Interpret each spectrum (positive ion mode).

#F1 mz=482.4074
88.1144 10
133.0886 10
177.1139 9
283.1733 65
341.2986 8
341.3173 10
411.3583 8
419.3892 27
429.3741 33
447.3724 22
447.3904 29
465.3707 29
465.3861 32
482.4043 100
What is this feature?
Losses from the precursor: H2O + NH3 to 447.3724. Formula: undetermined. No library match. It comes off at 2.9 min.

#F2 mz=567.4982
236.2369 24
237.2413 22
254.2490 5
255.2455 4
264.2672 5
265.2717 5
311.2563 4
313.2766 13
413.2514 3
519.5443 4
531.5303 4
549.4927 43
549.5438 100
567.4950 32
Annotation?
Ion formula C35H67O5+; adduct and structure open. Much of the strong signal is not assigned to this ion. It comes off at 7.5 min.

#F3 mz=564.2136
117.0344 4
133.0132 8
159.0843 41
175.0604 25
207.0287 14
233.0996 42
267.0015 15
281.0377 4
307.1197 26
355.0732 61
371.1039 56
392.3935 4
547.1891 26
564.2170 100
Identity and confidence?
Losses from the precursor: NH3 to 547.1891. Ranked ion formulas (unconfirmed): C28H35N3NaO6S+ 0.36. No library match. It comes off at 4.4 min.

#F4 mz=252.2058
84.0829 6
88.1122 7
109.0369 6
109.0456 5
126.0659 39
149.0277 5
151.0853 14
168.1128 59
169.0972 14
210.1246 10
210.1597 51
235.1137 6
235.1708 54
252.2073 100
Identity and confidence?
Losses from the precursor: C3H6 to 210.1597. Fragments with one fitting formula: 168.1128 C8H14N3O+, 126.0659 C5H8N3O+, 88.1122 C5H14N+. Formula: undetermined. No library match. It comes off at 3.5 min.

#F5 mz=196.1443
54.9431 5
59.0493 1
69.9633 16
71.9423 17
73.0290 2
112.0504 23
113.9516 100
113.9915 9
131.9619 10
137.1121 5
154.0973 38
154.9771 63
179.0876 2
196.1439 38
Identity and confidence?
Ion formula probably C10H18N3O+. This ion alone may not settle the call. Much of the strong signal is not assigned to this ion. It comes off at 3.0 min.

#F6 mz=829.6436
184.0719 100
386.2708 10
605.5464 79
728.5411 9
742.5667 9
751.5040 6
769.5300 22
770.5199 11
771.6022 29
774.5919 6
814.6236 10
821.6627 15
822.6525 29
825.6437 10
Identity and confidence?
Ion formula probably C46H90N2O8P+. It comes off at 7.3 min.

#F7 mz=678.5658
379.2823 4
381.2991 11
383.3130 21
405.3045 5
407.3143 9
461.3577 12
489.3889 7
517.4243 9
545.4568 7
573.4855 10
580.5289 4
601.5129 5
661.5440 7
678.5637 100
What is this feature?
Ion formula probably C41H76NO6+. Likely class: Glycerolipids. It comes off at 8.1 min.
Assigned peaks: 381.2991 C23H41O4+; 407.3143 C25H43O4+; 517.4243 C33H57O4+; 545.4568 C35H61O4+; 573.4855 C37H65O4+; 580.5289 C36H70NO4+; 661.5440 C41H73O6+; 678.5637 precursor

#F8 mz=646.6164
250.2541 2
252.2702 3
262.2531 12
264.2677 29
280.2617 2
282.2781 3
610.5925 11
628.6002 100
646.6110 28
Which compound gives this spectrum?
Probably Cer 42:3;O2, C42H79NO3, as [M+H]+. A better scan would help confirm this. It comes off at 8.1 min.
Assigned peaks: 262.2531 C18H32N+; 264.2677 C18H34N+; 610.5925 C42H76NO+; 628.6002 C42H78NO2+; 646.6110 precursor

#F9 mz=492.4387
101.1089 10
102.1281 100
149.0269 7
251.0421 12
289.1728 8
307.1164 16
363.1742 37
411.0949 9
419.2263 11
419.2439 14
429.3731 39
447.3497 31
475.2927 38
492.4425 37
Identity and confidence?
Ion formula probably C31H58NO3+. It comes off at 5.5 min.

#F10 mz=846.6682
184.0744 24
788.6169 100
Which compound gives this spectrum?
Ion formula probably C46H93N3O8P+. This ion alone may not settle the call. It comes off at 7.3 min.
Assigned peaks: 184.0744 C5H15NO4P+; 788.6169 C44H87NO8P+

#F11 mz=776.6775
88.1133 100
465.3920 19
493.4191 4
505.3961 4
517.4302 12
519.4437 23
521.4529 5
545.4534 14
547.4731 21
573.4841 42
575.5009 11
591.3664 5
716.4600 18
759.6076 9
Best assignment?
Ion formula probably C48H90NO6+. A better scan would help confirm this. It comes off at 8.6 min.

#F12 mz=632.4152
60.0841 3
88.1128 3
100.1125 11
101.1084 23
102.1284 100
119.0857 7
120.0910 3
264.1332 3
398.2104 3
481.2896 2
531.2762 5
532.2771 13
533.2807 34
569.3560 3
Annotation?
Fragments with one fitting formula: 119.0857 C9H11+, 102.1284 C6H16N+, 100.1125 C6H14N+. Formula: undetermined. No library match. It comes off at 2.8 min.

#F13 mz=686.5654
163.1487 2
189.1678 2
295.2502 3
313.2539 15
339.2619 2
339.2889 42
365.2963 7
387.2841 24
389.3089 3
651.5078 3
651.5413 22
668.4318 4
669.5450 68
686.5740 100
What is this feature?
Ion formula probably C43H74NO5+. The selected precursor is its M+2 isotope peak. It comes off at 7.7 min.

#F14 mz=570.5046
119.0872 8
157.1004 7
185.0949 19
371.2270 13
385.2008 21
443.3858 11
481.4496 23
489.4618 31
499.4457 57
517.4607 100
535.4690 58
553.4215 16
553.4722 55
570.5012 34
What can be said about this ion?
Losses from the precursor: H2O + NH3 to 535.4690. Fragments with one fitting formula: 157.1004 C12H13+. Formula: undetermined. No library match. It comes off at 3.4 min.

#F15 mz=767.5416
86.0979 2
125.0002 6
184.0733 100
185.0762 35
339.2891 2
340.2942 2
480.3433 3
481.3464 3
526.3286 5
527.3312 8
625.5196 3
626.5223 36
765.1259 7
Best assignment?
Ion formula C43H77NO8P+; adduct and structure open. Likely class: Glycerophospholipids. The selected precursor is its M+1 isotope peak. It comes off at 6.4 min.

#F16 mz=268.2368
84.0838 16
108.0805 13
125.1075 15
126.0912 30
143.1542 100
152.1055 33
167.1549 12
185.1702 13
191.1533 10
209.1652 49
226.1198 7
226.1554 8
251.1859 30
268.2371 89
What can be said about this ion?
Fragments with one fitting formula: 143.1542 C8H19N2+, 125.1075 C7H13N2+, 108.0805 C7H10N+. Formula: undetermined. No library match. It comes off at 3.4 min.

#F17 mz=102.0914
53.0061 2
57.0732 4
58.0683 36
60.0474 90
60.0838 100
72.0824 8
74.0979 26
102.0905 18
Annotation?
Ion formula probably C5H12NO+. It comes off at 8.8 min.

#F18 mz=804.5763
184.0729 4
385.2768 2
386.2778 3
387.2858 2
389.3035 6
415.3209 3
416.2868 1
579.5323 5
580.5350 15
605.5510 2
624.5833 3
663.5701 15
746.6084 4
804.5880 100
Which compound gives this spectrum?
Ion formula probably C43H83NO10P+. This spectrum alone may not be enough to confirm it. It comes off at 7.2 min.
Assigned peaks: 184.0729 C5H15NO4P+; 385.2768 C28H35N+•; 389.3035 C25H41O3+; 415.3209 C27H43O3+; 579.5323 C37H71O4+; 605.5510 C39H73O4+; 663.5701 C38H80O6P+

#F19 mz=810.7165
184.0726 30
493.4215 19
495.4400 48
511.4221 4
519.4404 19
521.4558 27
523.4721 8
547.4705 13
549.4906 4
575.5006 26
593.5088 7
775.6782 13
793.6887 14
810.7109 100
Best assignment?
Losses from the precursor: NH3 to 793.6887, H2O + NH3 to 775.6782. Formula: undetermined. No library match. It comes off at 8.7 min.

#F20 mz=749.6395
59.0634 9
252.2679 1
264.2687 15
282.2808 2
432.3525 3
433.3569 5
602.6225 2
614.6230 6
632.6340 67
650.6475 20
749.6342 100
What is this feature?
Ranked ion formulas (unconfirmed): C45H85N2O6+ 0.24. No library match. It comes off at 8.9 min.

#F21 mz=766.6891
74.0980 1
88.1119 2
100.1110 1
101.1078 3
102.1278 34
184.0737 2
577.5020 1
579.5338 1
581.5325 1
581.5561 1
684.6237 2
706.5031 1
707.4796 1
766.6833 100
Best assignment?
Fragments with one fitting formula: 102.1278 C6H16N+, 101.1078 C5H13N2+, 88.1119 C5H14N+. Formula: undetermined. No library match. It comes off at 8.8 min.

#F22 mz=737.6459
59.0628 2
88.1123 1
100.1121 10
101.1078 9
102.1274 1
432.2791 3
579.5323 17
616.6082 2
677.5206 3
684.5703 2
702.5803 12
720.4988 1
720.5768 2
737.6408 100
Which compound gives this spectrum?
Fragments with one fitting formula: 102.1274 C6H16N+, 101.1078 C5H13N2+, 100.1121 C6H14N+, 88.1123 C5H14N+. Formula: undetermined. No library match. It comes off at 8.3 min.

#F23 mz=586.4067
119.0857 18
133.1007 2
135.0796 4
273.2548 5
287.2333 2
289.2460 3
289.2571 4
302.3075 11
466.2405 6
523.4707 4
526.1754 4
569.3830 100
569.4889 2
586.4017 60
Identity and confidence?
Losses from the precursor: NH3 to 569.3830. Fragments with one fitting formula: 119.0857 C9H11+. Formula: undetermined. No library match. It comes off at 3.2 min.

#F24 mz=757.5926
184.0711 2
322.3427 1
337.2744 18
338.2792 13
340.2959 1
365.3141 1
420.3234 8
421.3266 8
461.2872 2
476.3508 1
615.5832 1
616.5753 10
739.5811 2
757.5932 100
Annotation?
Ion formula probably C43H83NO7P+. The selected precursor is its M+1 isotope peak. It comes off at 7.8 min.

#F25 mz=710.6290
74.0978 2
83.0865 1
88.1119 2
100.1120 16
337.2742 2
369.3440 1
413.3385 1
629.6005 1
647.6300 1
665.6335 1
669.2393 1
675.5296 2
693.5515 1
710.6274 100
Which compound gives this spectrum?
Fragments with one fitting formula: 100.1120 C6H14N+, 88.1119 C5H14N+, 83.0865 C6H11+. Formula: undetermined. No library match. It comes off at 8.3 min.

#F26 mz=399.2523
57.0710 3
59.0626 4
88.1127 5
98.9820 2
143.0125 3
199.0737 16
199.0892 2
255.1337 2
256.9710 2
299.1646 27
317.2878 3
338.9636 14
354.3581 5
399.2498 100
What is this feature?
Ion formula C18H40O7P+; adduct and structure open. It comes off at 5.0 min.

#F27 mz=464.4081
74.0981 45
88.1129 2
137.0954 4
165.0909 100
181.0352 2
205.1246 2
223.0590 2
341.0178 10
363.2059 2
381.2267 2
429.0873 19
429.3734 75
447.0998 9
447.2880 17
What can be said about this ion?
Ion C29H54NO3+, likely [M+NH4]+ of C29H50O3; structure open. It comes off at 3.6 min.
Assigned peaks: 165.0909 C10H13O2+; 429.3734 C29H49O2+
Candidates for C29H50O3 [M+NH4]+, with the chance of each: Cc1c(C)c2c(c(C)c1O)CCC(C)(CCCC(C)CCCC(C)CCCC(C)(C)O)O2: 25%; 13-hydroxy-alpha-tocopherol, Cc1c(C)c2c(c(C)c1O)CCC(C)(CCCC(C)CCCC(C)CCCC(C)CO)O2: 9%; Tocopherylquinone, CC1=C(C)C(=O)C(CCC(C)(O)CCCC(C)CCCC(C)CCCC(C)C)=C(C)C1=O: 8%; Cc1c(C)c2c(c(C)c1O)CCC(C)(CCCC(C)CCCC(C)CCC(O)C(C)C)O2: 5%; Cc1c(C)c(O)c(C=CC(C)CCCC(C)CCCC(C)CCCC(C)(C)O)c(C)c1O: 4%; not listed: 49%

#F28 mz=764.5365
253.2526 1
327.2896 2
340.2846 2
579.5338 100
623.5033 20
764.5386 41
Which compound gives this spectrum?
Ion formula probably C42H80KNO6P+. This ion alone may not settle the call. It comes off at 6.3 min.

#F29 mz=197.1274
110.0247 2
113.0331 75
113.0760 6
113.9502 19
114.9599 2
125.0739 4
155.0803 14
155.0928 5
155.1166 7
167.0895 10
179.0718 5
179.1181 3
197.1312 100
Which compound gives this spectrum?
Losses from the precursor: C2H2O to 155.1166, C3H6 to 155.0803. Fragments with one fitting formula: 155.0928 C6H11N4O+. Formula: undetermined. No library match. It comes off at 3.1 min.

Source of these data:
Species: Homo sapiens
This injection: treatment: peak exercise; clinical group: scleroderma, low risk of PAH; method: reversed-phase LC-MS, positive mode, QTOF; material: plasma
Title: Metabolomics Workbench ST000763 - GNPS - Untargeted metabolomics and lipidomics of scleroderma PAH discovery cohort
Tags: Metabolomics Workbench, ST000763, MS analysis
